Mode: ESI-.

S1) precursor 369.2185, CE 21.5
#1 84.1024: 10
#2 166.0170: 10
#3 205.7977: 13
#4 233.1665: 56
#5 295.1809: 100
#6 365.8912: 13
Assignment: Tentative composition C22H29N2O3-. This scan alone may not settle the call. Confidence 0.83. Observed at 19.6 min.
Peak assignments: 233.1665 = C14H21N2O-; 295.1809 = C19H23N2O- loss of C3H6O2

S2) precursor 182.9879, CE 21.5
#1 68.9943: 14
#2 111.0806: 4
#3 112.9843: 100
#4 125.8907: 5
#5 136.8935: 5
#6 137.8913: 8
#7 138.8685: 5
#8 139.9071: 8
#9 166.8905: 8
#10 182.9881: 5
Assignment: Reads as inorganic or metal-containing ion. This scan alone may not settle the call. Confidence 0.78. Observed at 19.6 min.

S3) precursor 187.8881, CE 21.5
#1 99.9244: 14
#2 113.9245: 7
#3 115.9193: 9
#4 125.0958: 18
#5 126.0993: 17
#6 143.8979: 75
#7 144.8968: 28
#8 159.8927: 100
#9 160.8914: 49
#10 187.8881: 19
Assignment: Reads as inorganic or metal-containing ion. Confidence 0.80. Observed at 19.6 min.

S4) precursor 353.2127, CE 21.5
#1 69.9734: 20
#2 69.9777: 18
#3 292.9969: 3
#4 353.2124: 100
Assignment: Tentative composition C23H29O3-. This scan alone may not settle the call. Observed at 19.6 min.

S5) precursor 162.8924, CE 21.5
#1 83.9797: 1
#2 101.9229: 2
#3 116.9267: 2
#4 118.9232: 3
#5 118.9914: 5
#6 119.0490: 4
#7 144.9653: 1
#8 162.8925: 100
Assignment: Reads as inorganic or metal-containing ion. This scan alone may not settle the call. Confidence 0.78. Observed at 19.6 min.

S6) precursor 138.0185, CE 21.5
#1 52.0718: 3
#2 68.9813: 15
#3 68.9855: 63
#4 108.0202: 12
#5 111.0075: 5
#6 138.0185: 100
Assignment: Reads as inorganic or metal-containing ion. This scan alone may not settle the call. Confidence 0.78. Observed at 19.6 min.

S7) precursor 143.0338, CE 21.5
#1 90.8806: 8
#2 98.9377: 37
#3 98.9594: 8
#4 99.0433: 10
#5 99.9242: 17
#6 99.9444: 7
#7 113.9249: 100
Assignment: Reads as inorganic or metal-containing ion. Confidence 0.80. The spectrum may be mixed. Observed at 19.6 min.

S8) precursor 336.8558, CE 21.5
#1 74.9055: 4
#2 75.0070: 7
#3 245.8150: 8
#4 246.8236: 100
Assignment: Reads as inorganic or metal-containing ion. Confidence 0.80. Observed at 19.6 min.

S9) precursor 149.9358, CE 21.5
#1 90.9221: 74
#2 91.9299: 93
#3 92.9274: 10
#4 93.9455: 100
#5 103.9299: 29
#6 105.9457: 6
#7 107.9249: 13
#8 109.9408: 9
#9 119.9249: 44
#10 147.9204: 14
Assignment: Reads as inorganic or metal-containing ion. Confidence 0.80. Observed at 19.6 min.

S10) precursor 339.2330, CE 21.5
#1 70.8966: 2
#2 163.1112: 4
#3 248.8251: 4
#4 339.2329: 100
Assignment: Ion formula C23H31O2-; adduct and structure open. Observed at 19.6 min.

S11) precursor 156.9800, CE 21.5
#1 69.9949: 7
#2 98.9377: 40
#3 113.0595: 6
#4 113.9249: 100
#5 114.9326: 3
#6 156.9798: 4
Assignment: Reads as inorganic or metal-containing ion. Confidence 0.80. Observed at 19.6 min.

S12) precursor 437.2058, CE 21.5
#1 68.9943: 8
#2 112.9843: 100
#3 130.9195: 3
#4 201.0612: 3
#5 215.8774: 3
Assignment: Tentative composition C23H30N2NaO5-. Another ion of the same compound would help confirm this. Observed at 19.6 min.

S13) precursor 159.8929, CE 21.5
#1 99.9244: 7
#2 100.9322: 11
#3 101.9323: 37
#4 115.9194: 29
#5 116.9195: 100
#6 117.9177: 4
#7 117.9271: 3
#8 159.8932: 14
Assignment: Reads as inorganic or metal-containing ion. Confidence 0.80. The spectrum may be mixed. Observed at 19.6 min.

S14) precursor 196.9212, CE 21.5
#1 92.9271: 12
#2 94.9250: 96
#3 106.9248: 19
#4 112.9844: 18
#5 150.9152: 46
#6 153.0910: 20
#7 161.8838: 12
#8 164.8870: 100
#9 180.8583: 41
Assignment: Reads as inorganic or metal-containing ion. Confidence 0.80. The spectrum may be mixed. Observed at 19.6 min.

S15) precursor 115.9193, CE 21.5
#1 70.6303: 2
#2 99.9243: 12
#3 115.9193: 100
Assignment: Reads as inorganic or metal-containing ion. This scan alone may not settle the call. Confidence 0.78. Observed at 19.6 min.

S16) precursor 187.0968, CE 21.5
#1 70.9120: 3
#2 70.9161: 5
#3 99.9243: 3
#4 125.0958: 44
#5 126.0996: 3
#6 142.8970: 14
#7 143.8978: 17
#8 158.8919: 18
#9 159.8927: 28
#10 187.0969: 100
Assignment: Reads as inorganic or metal-containing ion. This scan alone may not settle the call. Confidence 0.78. Observed at 19.6 min.

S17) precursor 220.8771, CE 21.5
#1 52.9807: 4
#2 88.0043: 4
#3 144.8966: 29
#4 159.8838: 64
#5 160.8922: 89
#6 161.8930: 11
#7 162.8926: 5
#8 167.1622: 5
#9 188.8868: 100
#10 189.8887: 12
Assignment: Reads as inorganic or metal-containing ion. Confidence 0.80. Observed at 19.7 min.

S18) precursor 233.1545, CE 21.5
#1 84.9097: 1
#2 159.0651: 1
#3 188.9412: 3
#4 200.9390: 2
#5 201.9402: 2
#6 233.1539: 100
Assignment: Reads as inorganic or metal-containing ion. This scan alone may not settle the call. Confidence 0.78. Observed at 19.7 min.

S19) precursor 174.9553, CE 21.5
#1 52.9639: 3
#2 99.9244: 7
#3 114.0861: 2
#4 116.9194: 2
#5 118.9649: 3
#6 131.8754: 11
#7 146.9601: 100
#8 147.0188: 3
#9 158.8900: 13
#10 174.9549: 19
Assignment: Reads as inorganic or metal-containing ion. This scan alone may not settle the call. Confidence 0.78. Observed at 19.7 min.

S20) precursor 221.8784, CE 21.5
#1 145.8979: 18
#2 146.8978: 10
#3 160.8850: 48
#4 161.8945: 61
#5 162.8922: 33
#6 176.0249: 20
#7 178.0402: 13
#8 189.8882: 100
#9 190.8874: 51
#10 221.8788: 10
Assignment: Reads as inorganic or metal-containing ion. Confidence 0.80. Observed at 19.7 min.

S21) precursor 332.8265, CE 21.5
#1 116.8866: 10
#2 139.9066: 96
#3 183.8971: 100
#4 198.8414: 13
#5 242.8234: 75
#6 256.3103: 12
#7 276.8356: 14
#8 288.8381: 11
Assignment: Reads as inorganic or metal-containing ion. Confidence 0.80. Observed at 19.7 min.

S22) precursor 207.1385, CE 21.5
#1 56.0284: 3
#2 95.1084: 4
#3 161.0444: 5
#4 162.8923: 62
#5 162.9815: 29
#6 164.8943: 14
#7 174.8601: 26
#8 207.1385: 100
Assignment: Reads as inorganic or metal-containing ion. Confidence 0.80. The spectrum may be mixed. Observed at 19.7 min.

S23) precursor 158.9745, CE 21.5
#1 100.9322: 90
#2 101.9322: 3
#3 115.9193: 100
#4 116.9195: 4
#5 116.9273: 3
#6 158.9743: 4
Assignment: Reads as inorganic or metal-containing ion. Confidence 0.80. Observed at 19.7 min.

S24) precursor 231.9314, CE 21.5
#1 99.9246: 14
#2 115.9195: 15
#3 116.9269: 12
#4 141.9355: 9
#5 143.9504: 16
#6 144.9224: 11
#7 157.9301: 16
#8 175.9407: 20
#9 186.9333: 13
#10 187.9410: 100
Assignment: Reads as inorganic or metal-containing ion. Confidence 0.80. Observed at 19.7 min.

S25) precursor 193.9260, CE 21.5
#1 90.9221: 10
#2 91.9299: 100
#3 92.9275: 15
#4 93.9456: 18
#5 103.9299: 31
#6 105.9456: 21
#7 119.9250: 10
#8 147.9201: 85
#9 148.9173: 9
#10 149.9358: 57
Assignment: Reads as inorganic or metal-containing ion. Confidence 0.80. Observed at 19.7 min.

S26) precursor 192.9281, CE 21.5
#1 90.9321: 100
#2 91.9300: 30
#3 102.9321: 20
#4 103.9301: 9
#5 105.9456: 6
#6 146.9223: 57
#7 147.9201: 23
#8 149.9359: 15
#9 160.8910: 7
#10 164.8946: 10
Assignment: Reads as inorganic or metal-containing ion. Confidence 0.80. Observed at 19.7 min.

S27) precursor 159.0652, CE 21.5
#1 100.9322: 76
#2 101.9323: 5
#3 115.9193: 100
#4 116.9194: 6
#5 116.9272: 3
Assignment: Reads as inorganic or metal-containing ion. Confidence 0.80. The spectrum may be mixed. Observed at 19.7 min.

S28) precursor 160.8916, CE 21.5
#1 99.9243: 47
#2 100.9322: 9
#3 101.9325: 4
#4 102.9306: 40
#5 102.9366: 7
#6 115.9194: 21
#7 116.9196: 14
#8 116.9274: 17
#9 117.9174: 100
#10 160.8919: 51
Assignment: Reads as inorganic or metal-containing ion. Confidence 0.80. The spectrum may be mixed. Observed at 19.7 min.

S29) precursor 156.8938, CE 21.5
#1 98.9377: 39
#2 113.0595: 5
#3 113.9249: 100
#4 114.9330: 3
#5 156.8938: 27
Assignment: Reads as inorganic or metal-containing ion. Confidence 0.80. The spectrum may be mixed. Observed at 19.7 min.

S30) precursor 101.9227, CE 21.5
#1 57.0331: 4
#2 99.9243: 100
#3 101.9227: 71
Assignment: Reads as inorganic or metal-containing ion. This scan alone may not settle the call. Confidence 0.78. The spectrum may be mixed. Observed at 19.7 min.

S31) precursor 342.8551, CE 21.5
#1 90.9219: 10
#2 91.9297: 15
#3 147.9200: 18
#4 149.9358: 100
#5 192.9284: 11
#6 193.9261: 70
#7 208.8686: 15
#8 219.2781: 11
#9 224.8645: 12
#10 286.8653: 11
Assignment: Reads as inorganic or metal-containing ion. Confidence 0.80. Observed at 19.8 min.

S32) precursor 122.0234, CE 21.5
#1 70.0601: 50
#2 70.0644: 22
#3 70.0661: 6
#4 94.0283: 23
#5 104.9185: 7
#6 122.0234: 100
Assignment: Losses from the precursor: CO to 94.0283. No confident formula. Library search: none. Observed at 19.8 min.

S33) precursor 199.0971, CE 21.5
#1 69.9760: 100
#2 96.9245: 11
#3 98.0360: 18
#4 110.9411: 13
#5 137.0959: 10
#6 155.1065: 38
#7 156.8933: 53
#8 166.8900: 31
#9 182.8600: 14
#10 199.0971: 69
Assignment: Losses from the precursor: CO2 to 155.1065. No confident formula. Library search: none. The spectrum may be mixed. Observed at 19.8 min.

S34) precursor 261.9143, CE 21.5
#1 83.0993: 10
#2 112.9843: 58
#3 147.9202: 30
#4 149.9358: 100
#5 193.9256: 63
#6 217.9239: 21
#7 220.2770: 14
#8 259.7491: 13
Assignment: Reads as inorganic or metal-containing ion. Confidence 0.80. Observed at 19.8 min.

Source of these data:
Organism: Solanum lycopersicum
Instrument: Thermo Q Exactive Plus Orbitrap
Study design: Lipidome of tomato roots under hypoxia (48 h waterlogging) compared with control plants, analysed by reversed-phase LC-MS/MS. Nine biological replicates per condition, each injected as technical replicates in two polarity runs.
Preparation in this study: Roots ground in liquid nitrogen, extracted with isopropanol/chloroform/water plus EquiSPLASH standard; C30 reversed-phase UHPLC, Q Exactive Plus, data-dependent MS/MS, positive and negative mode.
Treatment: control (no waterlogging)
Method: C30 reversed phase, negative mode
Strain: Moneymaker
Material: roots
Extract: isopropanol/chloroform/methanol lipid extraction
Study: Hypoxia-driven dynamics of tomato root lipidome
